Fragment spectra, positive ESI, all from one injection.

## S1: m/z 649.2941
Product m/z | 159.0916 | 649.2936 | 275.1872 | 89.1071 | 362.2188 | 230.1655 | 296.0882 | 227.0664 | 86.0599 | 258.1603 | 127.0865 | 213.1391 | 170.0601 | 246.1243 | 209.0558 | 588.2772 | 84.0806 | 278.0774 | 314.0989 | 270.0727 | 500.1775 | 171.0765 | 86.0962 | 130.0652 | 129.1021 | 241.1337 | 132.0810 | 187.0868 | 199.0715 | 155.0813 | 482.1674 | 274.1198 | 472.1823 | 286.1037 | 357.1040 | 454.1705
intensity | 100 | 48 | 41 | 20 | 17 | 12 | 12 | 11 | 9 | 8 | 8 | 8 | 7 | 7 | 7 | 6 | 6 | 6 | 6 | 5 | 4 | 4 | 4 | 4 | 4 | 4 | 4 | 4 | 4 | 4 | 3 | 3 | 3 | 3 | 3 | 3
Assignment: Small ions: 159.0916 C10H11N2+, 127.0865 C6H11N2O+, 89.1071 C4H13N2+, 86.0599 C4H8NO+, 84.0806 C5H10N+. Formula: undetermined. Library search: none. Elutes at 176 s.

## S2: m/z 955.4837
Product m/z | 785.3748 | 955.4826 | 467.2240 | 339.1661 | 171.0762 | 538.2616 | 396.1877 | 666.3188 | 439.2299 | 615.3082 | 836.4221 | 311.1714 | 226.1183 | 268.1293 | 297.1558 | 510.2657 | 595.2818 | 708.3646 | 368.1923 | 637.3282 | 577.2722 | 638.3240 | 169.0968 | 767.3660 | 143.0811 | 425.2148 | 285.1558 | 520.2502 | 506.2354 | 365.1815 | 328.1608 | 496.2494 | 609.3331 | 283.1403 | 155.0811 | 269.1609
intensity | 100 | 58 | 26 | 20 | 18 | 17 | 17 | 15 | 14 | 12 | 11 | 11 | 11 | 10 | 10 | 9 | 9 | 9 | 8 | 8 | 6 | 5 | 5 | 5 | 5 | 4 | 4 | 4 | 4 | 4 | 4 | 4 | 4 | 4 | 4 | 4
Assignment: Small ions: 171.0762 C7H11N2O3+, 169.0968 C8H13N2O2+. Formula: undetermined. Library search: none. Elutes at 175 s.

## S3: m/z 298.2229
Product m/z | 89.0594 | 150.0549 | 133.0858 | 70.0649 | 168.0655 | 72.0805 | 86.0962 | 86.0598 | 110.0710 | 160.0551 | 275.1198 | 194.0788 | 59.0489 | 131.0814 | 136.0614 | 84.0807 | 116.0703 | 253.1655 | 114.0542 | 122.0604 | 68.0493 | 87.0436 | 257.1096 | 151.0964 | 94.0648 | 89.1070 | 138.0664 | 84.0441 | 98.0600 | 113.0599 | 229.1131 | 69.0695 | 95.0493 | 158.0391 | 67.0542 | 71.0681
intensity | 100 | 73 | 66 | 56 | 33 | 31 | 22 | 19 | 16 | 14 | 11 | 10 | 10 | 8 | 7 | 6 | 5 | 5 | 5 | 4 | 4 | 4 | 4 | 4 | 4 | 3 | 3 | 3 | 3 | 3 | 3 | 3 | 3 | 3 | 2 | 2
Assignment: Tentative composition C13H32NO6+. The call may need more than this one scan. Elutes at 174 s.
Peak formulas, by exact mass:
89.0594 C4H9O2+
59.0489 C3H7O+

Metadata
Species: Burkholderia
Mass spectrometer: Orbitrap ID-X
Extract: XAD resin
Method: Orbitrap ID-X LC-MS/MS
Medium: M9
Project: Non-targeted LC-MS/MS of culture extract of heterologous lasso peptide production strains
